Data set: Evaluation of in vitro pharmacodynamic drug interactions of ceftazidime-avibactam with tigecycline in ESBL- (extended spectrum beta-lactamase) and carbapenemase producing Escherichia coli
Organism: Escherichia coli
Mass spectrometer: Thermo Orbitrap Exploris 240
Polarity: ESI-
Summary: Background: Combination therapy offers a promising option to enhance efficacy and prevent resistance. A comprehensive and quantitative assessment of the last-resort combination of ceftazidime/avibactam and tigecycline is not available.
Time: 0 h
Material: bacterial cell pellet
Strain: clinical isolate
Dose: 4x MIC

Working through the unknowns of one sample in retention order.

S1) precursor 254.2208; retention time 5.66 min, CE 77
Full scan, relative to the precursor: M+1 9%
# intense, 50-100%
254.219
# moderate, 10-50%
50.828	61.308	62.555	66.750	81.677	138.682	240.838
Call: Composition C16H29O2-; not identified further. What was isolated is the M+1 isotope of that ion.

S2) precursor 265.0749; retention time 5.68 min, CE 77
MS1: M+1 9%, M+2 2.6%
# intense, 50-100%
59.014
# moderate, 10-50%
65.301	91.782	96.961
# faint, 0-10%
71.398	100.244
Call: Composition C10H17O6S-; not identified further. A better scan would help confirm this.
Assigned peaks: 59.014 C2H3O2-; 96.961 HO4S-

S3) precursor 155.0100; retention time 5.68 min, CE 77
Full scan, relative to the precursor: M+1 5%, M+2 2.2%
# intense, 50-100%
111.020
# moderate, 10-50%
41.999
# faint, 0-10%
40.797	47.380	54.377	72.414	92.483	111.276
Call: C5H3N2O4-; most likely C5H4N2O4 as [M-H]-. No structure assigned.
Assigned peaks: 41.999 CNO-; 111.020 C4H3N2O2- (loss of CO2)
Structure candidates for C5H4N2O4 [M-H]-, most likely first: 36% Orotic acid, O=C(O)c1cc(O)nc(O)n1; 64% something else

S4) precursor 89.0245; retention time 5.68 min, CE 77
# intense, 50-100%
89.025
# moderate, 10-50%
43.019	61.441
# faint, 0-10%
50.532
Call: Composition C3H5O3-; not identified further. A better scan would help confirm this.
Assigned peaks: 43.019 C2H3O- (loss of CH2O2); 89.025 C3H5O3- (precursor)

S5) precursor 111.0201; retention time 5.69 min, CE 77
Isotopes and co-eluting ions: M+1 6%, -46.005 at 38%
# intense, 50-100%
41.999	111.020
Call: Composition C4H3N2O2-; not identified further. A better scan would help confirm this.
Assigned peaks: 41.999 CNO- (loss of C3H3NO); 111.020 C4H3N2O2- (precursor)

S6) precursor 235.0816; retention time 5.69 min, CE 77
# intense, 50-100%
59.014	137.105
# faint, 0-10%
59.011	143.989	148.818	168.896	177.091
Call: Losses from the precursor: H3PO4 to 137.105. No formula scored well. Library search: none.

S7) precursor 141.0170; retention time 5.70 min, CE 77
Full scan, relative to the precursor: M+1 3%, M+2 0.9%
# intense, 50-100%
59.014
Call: Tentative composition C4H6NaO4-. This ion alone may not settle the call.
Assigned peaks: 59.014 C2H3O2- (loss of C2H3NaO2)

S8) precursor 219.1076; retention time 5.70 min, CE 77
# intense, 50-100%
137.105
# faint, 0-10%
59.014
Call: Tentative composition C9H16NO5-. What was isolated is the M+1 isotope of that ion.

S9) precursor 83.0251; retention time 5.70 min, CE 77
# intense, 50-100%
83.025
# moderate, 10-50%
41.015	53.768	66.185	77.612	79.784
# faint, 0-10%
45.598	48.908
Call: Composition C3H3N2O-; not identified further. A better scan would help confirm this.

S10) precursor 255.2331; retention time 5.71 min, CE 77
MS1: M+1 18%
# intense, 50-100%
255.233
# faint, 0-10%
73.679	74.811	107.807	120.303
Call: Composition C16H31O2-; not identified further. A better scan would help confirm this.

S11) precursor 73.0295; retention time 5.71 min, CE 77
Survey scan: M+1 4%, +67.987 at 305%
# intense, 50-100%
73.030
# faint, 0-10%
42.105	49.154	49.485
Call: Tentative composition C3H5O2-. A better scan would help confirm this.

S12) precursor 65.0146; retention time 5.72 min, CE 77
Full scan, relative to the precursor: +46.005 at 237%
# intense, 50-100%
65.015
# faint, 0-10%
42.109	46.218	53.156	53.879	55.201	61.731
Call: Tentative composition C3HN2-. A better scan would help confirm this.

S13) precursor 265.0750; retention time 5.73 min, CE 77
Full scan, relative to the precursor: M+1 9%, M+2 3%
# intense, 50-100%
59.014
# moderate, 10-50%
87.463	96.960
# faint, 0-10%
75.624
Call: Tentative composition C10H17O6S-. A better scan would help confirm this.
Assigned peaks: 59.014 C2H3O2-; 96.960 HO4S-

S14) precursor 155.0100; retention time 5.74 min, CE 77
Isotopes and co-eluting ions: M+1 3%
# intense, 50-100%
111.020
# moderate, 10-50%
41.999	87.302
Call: C5H3N2O4-; most likely C5H4N2O4 as [M-H]-. No structure assigned.
Assigned peaks: 41.999 CNO-; 111.020 C4H3N2O2- (loss of CO2)
Structure candidates for C5H4N2O4 [M-H]-, most likely first: 36% Orotic acid, O=C(O)c1cc(O)nc(O)n1; 64% something else

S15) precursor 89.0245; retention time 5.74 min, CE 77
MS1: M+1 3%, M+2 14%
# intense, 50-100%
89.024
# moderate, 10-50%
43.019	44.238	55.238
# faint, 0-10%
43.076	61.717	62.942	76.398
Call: Composition C3H5O3-; not identified further. A better scan would help confirm this.
